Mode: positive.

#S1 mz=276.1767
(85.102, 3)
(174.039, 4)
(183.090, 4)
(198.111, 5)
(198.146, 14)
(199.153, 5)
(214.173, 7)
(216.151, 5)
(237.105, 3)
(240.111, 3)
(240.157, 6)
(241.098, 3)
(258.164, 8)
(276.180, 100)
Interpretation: Best ion formula, uncertain: C13H26NO5+. This scan alone may not settle the call. Retention 2.2 min.

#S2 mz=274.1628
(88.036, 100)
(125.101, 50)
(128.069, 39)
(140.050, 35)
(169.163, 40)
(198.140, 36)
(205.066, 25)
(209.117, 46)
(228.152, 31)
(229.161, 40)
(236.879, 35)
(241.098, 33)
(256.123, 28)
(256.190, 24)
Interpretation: Best ion formula, uncertain: C13H24NO5+. This scan alone may not settle the call. Retention 2.3 min.

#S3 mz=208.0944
(90.056, 16) C3H8NO2+
(91.055, 34) C7H7+ benzyl/tropylium
(92.045, 10)
(123.076, 11)
(148.073, 11)
(190.038, 18)
(190.084, 99) C11H12NO2+ (H2O lost)
(191.094, 21)
(208.095, 100) C11H14NO3+ precursor
Interpretation: Likely phenylacetyl-beta-alanine, O=C(O)CCNC(=O)Cc1ccccc1 (C11H13NO3, [M+H]+). (p = 0.76). Retention 2.4 min.
Candidates for C11H13NO3 [M+H]+, with the chance of each: 76% phenylacetyl-beta-alanine, O=C(O)CCNC(=O)Cc1ccccc1; 24% none of these

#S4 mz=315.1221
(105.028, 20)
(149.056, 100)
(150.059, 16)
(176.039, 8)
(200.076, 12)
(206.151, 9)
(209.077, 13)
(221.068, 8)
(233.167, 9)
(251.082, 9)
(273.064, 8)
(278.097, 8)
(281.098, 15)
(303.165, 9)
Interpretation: The ion is C18H19O5+. This scan alone may not settle the call. Some main peaks are unassigned, so the spectrum may be mixed. Retention 2.2 min.

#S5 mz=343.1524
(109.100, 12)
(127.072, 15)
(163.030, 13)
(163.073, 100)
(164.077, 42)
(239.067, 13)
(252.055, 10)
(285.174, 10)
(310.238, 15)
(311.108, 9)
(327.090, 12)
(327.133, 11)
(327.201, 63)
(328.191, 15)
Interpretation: The ion is C20H23O5+. This scan alone may not settle the call. Some main peaks are unassigned, so the spectrum may be mixed. Retention 2.3 min.

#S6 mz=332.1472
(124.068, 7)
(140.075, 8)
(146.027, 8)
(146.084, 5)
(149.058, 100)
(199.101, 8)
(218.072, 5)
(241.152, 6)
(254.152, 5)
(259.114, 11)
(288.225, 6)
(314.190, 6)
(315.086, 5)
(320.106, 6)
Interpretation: The ion is C18H22NO5+. This scan alone may not settle the call. Some main peaks are unassigned, so the spectrum may be mixed. Retention 2.5 min.

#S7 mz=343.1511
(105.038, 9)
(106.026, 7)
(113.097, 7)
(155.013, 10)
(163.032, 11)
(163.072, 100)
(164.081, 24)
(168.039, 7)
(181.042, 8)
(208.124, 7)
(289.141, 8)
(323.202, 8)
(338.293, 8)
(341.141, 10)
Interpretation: Best ion formula, uncertain: C20H23O5+. Some main peaks are unassigned, so the spectrum may be mixed. Retention 2.6 min.

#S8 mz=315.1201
(105.033, 20) C7H5O+ benzoyl
(106.026, 13)
(107.045, 21)
(119.083, 13)
(149.059, 100) C9H9O2+ (*CCOC(=O)c1ccccc1)
(185.121, 12)
(205.049, 18) C11H9O4+
(209.043, 15) C10H9O5+
(237.156, 10)
(239.054, 25)
(241.042, 11)
(251.127, 12)
(295.205, 25)
(313.167, 11)
Interpretation: Likely Diethylene glycol dibenzoate, O=C(OCCOCCOC(=O)c1ccccc1)c1ccccc1 (C18H18O5, [M+H]+). This scan alone may not settle the call. (p = 0.76). Retention 2.4 min.
Candidates for C18H18O5 [M+H]+, with the chance of each: 76% Diethylene glycol dibenzoate, O=C(OCCOCCOC(=O)c1ccccc1)c1ccccc1; 24% none of these

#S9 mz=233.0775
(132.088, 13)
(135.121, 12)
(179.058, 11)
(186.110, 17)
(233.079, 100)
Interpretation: Best ion formula, uncertain: C11H14NaO4+. This scan alone may not settle the call. Retention 2.5 min.

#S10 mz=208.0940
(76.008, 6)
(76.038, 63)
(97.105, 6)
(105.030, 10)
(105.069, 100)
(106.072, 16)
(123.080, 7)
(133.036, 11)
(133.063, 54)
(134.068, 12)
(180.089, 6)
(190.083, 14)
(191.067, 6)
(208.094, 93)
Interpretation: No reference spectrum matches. Ranked ion formulas (unconfirmed): C9H15NNaO3+ (59% of fragment height). Neutral losses: H2O to 190.083, C2H5NO2 to 133.063. Low-mass fragments fit 76.038 C2H6NO2+. Retention 2.7 min.

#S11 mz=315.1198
(105.034, 6) C7H5O+
(107.048, 20) C7H7O+
(148.986, 5)
(149.034, 10)
(149.059, 100) C9H9O2+
(150.062, 11)
(150.093, 17)
(151.087, 6)
(153.023, 4)
(186.060, 5)
(267.026, 5)
(269.221, 4)
(313.199, 7)
(315.123, 6) C18H19O5+ precursor
Interpretation: Ion C18H19O5+, likely [M+H]+ of C18H18O5; structure open. This scan alone may not settle the call. (p = 0.71). Retention 2.8 min.
Candidates for C18H18O5 [M+H]+, with the chance of each: 10% Diethylene glycol dibenzoate, O=C(OCCOCCOC(=O)c1ccccc1)c1ccccc1; 90% none of these

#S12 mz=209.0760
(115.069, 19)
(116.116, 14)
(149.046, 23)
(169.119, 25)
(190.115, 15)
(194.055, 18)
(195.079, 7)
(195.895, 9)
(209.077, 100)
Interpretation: Best ion formula, uncertain: C9H14NaO4+. This scan alone may not settle the call. Retention 2.3 min.

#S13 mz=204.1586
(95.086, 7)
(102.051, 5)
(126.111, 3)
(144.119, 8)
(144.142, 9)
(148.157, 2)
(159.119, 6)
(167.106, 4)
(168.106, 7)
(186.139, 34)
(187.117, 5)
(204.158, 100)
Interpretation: The ion is C10H22NO3+. This scan alone may not settle the call. Retention 2.1 min.

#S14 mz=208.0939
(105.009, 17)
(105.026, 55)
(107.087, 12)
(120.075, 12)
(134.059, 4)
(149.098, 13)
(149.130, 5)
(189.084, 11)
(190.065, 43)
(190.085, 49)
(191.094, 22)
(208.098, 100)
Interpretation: The ion is C11H14NO3+. This scan alone may not settle the call. Retention 2.6 min.

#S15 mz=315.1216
(105.036, 10)
(123.082, 9) C8H11O+
(147.065, 7) C6H11O4+
(149.059, 100) C9H9O2+
(150.044, 6)
(164.078, 8)
(180.065, 6)
(207.096, 7)
(208.101, 6)
(235.139, 6)
(278.153, 8)
(280.203, 7)
(305.095, 9)
(313.169, 11)
Interpretation: [M+H]+ of C18H18O5; best candidate, uncertain: Diethylene glycol dibenzoate, O=C(OCCOCCOC(=O)c1ccccc1)c1ccccc1. (p = 0.52). Retention 2.3 min.
Candidates for C18H18O5 [M+H]+, with the chance of each: 52% Diethylene glycol dibenzoate, O=C(OCCOCCOC(=O)c1ccccc1)c1ccccc1; 48% none of these

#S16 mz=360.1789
(158.118, 12) C8H16NO2+
(163.064, 100)
(163.111, 3)
(164.075, 27)
(229.160, 15) C16H21O+
(244.064, 12)
(266.258, 16)
(301.140, 11)
(347.141, 10)
Interpretation: The ion is C20H26NO5+. This scan alone may not settle the call. (p = 0.93). Retention 2.1 min.

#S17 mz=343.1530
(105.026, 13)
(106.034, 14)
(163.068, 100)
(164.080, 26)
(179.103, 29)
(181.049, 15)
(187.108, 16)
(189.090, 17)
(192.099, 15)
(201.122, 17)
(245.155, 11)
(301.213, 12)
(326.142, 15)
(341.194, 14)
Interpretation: The ion is C20H23O5+. This scan alone may not settle the call. Some main peaks are unassigned, so the spectrum may be mixed. Retention 2.5 min.

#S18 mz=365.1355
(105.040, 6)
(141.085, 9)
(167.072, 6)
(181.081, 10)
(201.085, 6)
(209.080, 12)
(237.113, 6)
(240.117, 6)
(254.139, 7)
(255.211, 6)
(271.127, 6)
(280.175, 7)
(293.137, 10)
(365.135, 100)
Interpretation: The ion is C20H22NaO5+. This ion alone may not settle the call. Retention 2.4 min.

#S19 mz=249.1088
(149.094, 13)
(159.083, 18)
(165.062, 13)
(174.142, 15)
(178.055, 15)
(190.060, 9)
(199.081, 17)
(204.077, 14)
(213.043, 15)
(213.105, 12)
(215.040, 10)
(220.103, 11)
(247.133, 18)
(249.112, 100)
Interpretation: Best ion formula, uncertain: C14H17O4+. This scan alone may not settle the call. Retention 2.7 min.

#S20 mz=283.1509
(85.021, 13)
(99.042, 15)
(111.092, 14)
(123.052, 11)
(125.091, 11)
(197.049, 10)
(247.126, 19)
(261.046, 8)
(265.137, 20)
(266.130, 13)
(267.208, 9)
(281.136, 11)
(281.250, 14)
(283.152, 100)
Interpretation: Best ion formula, uncertain: C15H23O5+. This scan alone may not settle the call. Retention 2.5 min.

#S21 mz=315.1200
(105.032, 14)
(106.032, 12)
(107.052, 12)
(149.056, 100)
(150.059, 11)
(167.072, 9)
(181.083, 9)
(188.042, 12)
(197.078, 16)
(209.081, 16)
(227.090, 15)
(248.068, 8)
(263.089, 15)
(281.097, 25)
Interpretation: Best ion formula, uncertain: C18H19O5+. This scan alone may not settle the call. Some main peaks are unassigned, so the spectrum may be mixed. Retention 2.3 min.

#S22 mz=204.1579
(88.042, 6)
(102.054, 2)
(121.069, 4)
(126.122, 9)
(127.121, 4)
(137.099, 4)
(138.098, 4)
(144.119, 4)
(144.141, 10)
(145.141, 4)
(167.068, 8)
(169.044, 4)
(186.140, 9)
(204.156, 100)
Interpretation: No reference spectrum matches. No formula scored well. Low-mass fragments fit 127.121 C7H15N2+, 102.054 C4H8NO2+. Retention 2.1 min.

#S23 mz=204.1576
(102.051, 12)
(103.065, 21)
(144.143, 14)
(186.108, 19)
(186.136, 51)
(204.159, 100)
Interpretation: The ion is C10H22NO3+. This scan alone may not settle the call. Some main peaks are unassigned, so the spectrum may be mixed. Retention 2.0 min.

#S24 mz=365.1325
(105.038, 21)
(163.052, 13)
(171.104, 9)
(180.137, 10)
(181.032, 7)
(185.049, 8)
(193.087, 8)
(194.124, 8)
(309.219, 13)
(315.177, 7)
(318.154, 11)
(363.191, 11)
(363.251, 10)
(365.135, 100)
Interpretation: Best ion formula, uncertain: C20H22NaO5+. This ion alone may not settle the call. Retention 2.3 min.

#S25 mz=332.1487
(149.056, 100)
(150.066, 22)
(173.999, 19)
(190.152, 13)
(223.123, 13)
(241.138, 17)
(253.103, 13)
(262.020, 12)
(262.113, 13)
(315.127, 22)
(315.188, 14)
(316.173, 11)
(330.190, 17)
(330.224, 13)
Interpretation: The ion is C18H22NO5+. This scan alone may not settle the call. Some main peaks are unassigned, so the spectrum may be mixed. Retention 2.5 min.

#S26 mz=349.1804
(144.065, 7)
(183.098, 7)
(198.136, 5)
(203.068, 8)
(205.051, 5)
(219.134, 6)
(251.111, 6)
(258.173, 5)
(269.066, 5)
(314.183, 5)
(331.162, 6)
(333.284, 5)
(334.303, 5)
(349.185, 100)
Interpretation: Best ion formula, uncertain: C14H30NaO8+. This ion alone may not settle the call. Retention 2.3 min.

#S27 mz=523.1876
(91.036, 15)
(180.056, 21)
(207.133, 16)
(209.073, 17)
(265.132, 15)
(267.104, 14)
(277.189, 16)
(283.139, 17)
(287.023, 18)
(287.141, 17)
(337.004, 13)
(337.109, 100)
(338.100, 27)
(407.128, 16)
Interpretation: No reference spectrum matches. Ranked ion formulas (unconfirmed): C19H31N4O13+ (100% of fragment height). Retention 2.4 min.

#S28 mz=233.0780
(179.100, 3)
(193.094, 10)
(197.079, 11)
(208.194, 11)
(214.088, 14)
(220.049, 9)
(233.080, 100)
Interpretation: Best ion formula, uncertain: C11H14NaO4+. This scan alone may not settle the call. Retention 2.6 min.

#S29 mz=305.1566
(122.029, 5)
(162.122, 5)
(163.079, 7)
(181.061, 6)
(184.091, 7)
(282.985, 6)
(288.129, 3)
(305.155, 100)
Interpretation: Best ion formula, uncertain: C12H26NaO7+. This ion alone may not settle the call. Retention 2.1 min.

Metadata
Source: Homo sapiens
Mass spectrometer: maXis
Method: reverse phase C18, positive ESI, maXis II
Clinical group: deceased
Extract: 80% methanol
Treatment: decomposition of donor body outdoors
Material: skin swab
Data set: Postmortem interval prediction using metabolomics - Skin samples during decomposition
